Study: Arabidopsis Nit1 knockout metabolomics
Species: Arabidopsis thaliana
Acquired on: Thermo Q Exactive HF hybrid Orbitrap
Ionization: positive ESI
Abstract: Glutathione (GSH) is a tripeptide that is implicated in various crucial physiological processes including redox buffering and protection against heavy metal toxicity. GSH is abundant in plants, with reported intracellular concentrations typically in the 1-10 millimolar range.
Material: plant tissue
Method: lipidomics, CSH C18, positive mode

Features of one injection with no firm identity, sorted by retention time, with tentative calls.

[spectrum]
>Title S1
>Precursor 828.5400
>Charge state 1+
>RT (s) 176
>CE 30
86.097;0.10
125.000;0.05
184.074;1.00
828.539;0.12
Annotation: Probably PC 36:5;O3, C44H78NO11P, as [M+H]+.
Assigned peaks: 86.097 C5H12N+; 125.000 C2H6O4P+; 184.074 C5H15NO4P+; 828.539 precursor

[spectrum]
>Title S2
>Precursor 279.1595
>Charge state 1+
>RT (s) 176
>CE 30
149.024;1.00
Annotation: Tentatively Dibutyl phthalate, CCCCOC(=O)c1ccccc1C(=O)OCCCC or a related isomer (C16H22O4, [M+H]+). Class: Benzene and substituted derivatives.
Assigned peaks: 149.024 C8H5O3+
Structure candidates for C16H22O4 [M+H]+, most likely first: Dibutyl phthalate, CCCCOC(=O)c1ccccc1C(=O)OCCCC: 0.48; Diisobutyl phthalate, CC(C)COC(=O)c1ccccc1C(=O)OCC(C)C: 0.07; Octyl hydrogen phthalate, CCCCCCCCOC(=O)c1ccccc1C(=O)O: 0.06; other: 0.39

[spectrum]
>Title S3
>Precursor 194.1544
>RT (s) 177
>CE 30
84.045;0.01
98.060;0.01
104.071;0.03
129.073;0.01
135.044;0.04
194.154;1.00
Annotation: The ion is C12H20NO+. Possibly formed in the source.

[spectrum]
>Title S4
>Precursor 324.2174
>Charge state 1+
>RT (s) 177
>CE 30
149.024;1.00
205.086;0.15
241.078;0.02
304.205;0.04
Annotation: C18H30NO4+; most likely C18H26O4 as [M+NH4]+. No structure assigned. Class: Benzene and substituted derivatives.
Assigned peaks: 149.024 C8H5O3+
Structure candidates for C18H26O4 [M+NH4]+, most likely first: 1-O-butyl 2-O-hexyl benzene-1,2-dicarboxylate, CCCCCCOC(=O)c1ccccc1C(=O)OCCCC: 0.12; other: 0.88

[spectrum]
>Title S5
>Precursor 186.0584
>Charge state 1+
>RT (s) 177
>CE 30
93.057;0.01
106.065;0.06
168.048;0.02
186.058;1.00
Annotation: Ion formula probably C8H12NO2S+. The call may need more than this one scan.
Assigned peaks: 93.057 C6H7N+•; 106.065 C7H8N+ loss of CH4O2S; 168.048 C8H10NOS+ loss of H2O; 186.058 precursor

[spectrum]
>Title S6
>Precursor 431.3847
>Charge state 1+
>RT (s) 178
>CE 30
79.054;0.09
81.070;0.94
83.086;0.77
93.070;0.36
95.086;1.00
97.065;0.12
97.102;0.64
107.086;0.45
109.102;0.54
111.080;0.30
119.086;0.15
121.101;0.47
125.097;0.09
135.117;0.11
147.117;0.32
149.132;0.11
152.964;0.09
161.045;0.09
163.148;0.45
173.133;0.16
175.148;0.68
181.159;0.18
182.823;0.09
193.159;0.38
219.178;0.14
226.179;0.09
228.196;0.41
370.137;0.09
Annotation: Tentative formulas, best first: C24H51N2O4+ (97% of fragment height). If C24H51N2O4+: main product ions: 228.196 C13H26NO2+, 193.159 C13H21O+, 181.159 C12H21O+, 175.148 C13H19+, 173.133 C13H17+, 163.148 C12H19+, 149.132 C11H17+, 147.117 C11H15+, 135.117 C10H15+, 125.097 C8H13O+, 121.101 C9H13+, 119.086 C9H11+, 111.080 C7H11O+, 109.102 C8H13+, 107.086 C8H11+, 97.102 C7H13+, 97.065 C6H9O+, 95.086 C7H11+, 93.070 C7H9+, 83.086 C6H11+, 81.070 C6H9+, 79.054 C6H7+.

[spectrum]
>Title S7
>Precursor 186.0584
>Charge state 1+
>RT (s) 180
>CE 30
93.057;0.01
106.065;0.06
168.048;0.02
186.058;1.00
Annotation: Ion formula probably C8H12NO2S+. The call may need more than this one scan.
Assigned peaks: 93.057 C6H7N+•; 106.065 C7H8N+ loss of CH4O2S; 168.048 C8H10NOS+ loss of H2O; 186.058 precursor

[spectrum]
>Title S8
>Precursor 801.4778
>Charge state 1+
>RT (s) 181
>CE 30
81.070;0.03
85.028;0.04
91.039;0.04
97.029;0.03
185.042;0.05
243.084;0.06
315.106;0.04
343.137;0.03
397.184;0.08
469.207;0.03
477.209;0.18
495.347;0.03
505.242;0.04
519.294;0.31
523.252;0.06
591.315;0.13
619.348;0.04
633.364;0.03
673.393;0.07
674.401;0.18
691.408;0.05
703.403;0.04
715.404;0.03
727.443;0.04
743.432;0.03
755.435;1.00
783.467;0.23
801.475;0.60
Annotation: Neutral losses: H2O to 783.467, C2H6O to 755.435.

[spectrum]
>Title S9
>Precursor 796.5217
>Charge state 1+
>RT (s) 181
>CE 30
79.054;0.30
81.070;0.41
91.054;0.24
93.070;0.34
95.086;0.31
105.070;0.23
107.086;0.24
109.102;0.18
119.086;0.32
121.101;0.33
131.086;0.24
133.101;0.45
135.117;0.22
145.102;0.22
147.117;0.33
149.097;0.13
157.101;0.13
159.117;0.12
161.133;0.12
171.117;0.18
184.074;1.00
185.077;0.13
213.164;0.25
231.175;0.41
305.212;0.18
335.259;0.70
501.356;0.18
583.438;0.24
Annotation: Fragments with one fitting formula: 171.117 C13H15+, 161.133 C12H17+, 159.117 C12H15+, 157.101 C12H13+, 149.097 C10H13O+, 147.117 C11H15+, 145.102 C11H13+, 135.117 C10H15+, 133.101 C10H13+, 131.086 C10H11+, 121.101 C9H13+, 119.086 C9H11+, 109.102 C8H13+, 107.086 C8H11+, 105.070 C8H9+, 95.086 C7H11+, 93.070 C7H9+, 91.054 C7H7+, 81.070 C6H9+, 79.054 C6H7+. Often a marker: 91.054 (benzyl or tropylium); isomers are possible.

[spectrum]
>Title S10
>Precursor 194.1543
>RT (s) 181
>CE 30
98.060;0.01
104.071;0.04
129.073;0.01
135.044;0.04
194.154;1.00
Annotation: The ion is C12H20NO+. Possibly formed in the source.

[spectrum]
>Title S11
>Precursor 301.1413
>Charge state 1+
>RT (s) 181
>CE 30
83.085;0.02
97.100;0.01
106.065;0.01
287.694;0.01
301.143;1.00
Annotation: Tentatively Dibutyl phthalate, CCCCOC(=O)c1ccccc1C(=O)OCCCC or a related isomer (C16H22O4, [M+Na]+). Another ion of the same compound would help confirm this.
Assigned peaks: 83.085 C6H11+; 97.100 C7H13+; 301.143 precursor

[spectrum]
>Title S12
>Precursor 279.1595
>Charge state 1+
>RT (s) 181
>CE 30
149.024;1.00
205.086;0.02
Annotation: Tentatively Dibutyl phthalate, CCCCOC(=O)c1ccccc1C(=O)OCCCC or a related isomer (C16H22O4, [M+H]+). Class: Benzene and substituted derivatives.
Assigned peaks: 149.024 C8H5O3+
Structure candidates for C16H22O4 [M+H]+, most likely first: Dibutyl phthalate, CCCCOC(=O)c1ccccc1C(=O)OCCCC: 0.48; Diisobutyl phthalate, CC(C)COC(=O)c1ccccc1C(=O)OCC(C)C: 0.07; Octyl hydrogen phthalate, CCCCCCCCOC(=O)c1ccccc1C(=O)O: 0.06; Butyl isobutyl phthalate, CCCCOC(=O)c1ccccc1C(=O)OCC(C)C: 0.03; other: 0.36

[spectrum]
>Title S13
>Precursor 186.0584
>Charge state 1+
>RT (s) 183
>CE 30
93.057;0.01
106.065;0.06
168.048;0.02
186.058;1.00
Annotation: Ion formula probably C8H12NO2S+. The call may need more than this one scan.
Assigned peaks: 93.057 C6H7N+•; 106.065 C7H8N+ loss of CH4O2S; 168.048 C8H10NOS+ loss of H2O; 186.058 precursor

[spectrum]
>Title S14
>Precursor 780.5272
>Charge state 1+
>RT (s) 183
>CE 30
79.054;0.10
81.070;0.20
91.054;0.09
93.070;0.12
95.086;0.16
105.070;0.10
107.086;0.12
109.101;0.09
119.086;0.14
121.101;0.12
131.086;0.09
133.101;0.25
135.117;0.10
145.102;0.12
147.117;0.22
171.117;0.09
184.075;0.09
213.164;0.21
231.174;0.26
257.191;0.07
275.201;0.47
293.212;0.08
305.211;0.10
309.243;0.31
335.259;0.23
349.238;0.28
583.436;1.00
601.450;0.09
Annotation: Ion formula probably C43H74NO11+.
Assigned peaks: 79.054 C6H7+; 81.070 C6H9+; 91.054 C7H7+; 93.070 C7H9+; 95.086 C7H11+; 105.070 C8H9+; 107.086 C8H11+; 109.101 C8H13+; 119.086 C9H11+; 121.101 C9H13+; 131.086 C10H11+; 133.101 C10H13+; 135.117 C10H15+; 145.102 C11H13+; 147.117 C11H15+; 171.117 C13H15+; 213.164 C16H21+; 231.174 C16H23O+; 257.191 C18H25O+; 275.201 C18H27O2+; 293.212 C18H29O3+; 305.211 C19H29O3+; 309.243 C19H33O3+; 335.259 C21H35O3+; 349.238 C21H33O4+; 583.436 C37H59O5+

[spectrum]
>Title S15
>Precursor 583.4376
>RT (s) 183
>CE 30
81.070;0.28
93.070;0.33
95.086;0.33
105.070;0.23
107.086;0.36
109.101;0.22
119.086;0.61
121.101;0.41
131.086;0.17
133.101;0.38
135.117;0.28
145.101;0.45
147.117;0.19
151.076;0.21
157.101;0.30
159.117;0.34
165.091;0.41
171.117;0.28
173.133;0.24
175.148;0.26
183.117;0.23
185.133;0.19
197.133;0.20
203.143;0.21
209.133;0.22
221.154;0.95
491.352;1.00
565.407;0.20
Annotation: Tentative formulas, best first: C37H59O5+ (92% of fragment height). If C37H59O5+: peaks explained: 221.154 C14H21O2+, 209.133 C16H17+, 203.143 C14H19O+, 197.133 C15H17+, 185.133 C14H17+, 183.117 C14H15+, 175.148 C13H19+, 173.133 C13H17+, 171.117 C13H15+, 165.091 C10H13O2+, 159.117 C12H15+, 157.101 C12H13+, 151.076 C9H11O2+, 147.117 C11H15+, 145.101 C11H13+, 135.117 C10H15+, 133.101 C10H13+, 131.086 C10H11+, 121.101 C9H13+, 119.086 C9H11+, 109.101 C8H13+, 107.086 C8H11+, 105.070 C8H9+, 95.086 C7H11+, 93.070 C7H9+, 81.070 C6H9+. The spectrum may be mixed.

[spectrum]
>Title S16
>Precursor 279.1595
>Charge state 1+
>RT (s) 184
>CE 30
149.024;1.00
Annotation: Tentatively Dibutyl phthalate, CCCCOC(=O)c1ccccc1C(=O)OCCCC or a related isomer (C16H22O4, [M+H]+). Class: Benzene and substituted derivatives.
Assigned peaks: 149.024 C8H5O3+
Structure candidates for C16H22O4 [M+H]+, most likely first: Dibutyl phthalate, CCCCOC(=O)c1ccccc1C(=O)OCCCC: 0.48; Diisobutyl phthalate, CC(C)COC(=O)c1ccccc1C(=O)OCC(C)C: 0.07; Octyl hydrogen phthalate, CCCCCCCCOC(=O)c1ccccc1C(=O)O: 0.06; MEHP, CCCCC(CC)COC(=O)c1ccccc1C(=O)O: 0.03; other: 0.36

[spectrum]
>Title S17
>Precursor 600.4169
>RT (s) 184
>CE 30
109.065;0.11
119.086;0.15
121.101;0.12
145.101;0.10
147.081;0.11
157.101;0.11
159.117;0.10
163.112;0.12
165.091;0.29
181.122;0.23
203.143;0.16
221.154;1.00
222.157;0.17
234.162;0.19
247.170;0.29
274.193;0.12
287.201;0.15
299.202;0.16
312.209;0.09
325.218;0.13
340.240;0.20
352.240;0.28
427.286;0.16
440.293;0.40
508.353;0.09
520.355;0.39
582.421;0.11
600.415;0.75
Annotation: Fragments with one fitting formula: 165.091 C10H13O2+, 163.112 C11H15O+, 159.117 C12H15+, 157.101 C12H13+, 145.101 C11H13+, 121.101 C9H13+, 119.086 C9H11+, 109.065 C7H9O+.

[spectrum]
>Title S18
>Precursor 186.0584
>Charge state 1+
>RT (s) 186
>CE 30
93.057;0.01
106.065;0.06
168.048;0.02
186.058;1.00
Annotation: Ion formula probably C8H12NO2S+. The call may need more than this one scan.
Assigned peaks: 93.057 C6H7N+•; 106.065 C7H8N+ loss of CH4O2S; 168.048 C8H10NOS+ loss of H2O; 186.058 precursor

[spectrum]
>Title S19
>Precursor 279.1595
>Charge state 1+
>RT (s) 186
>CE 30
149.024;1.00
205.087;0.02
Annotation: Tentatively Dibutyl phthalate, CCCCOC(=O)c1ccccc1C(=O)OCCCC or a related isomer (C16H22O4, [M+H]+). Class: Benzene and substituted derivatives.
Assigned peaks: 149.024 C8H5O3+
Structure candidates for C16H22O4 [M+H]+, most likely first: Dibutyl phthalate, CCCCOC(=O)c1ccccc1C(=O)OCCCC: 0.48; Diisobutyl phthalate, CC(C)COC(=O)c1ccccc1C(=O)OCC(C)C: 0.07; Octyl hydrogen phthalate, CCCCCCCCOC(=O)c1ccccc1C(=O)O: 0.05; other: 0.40
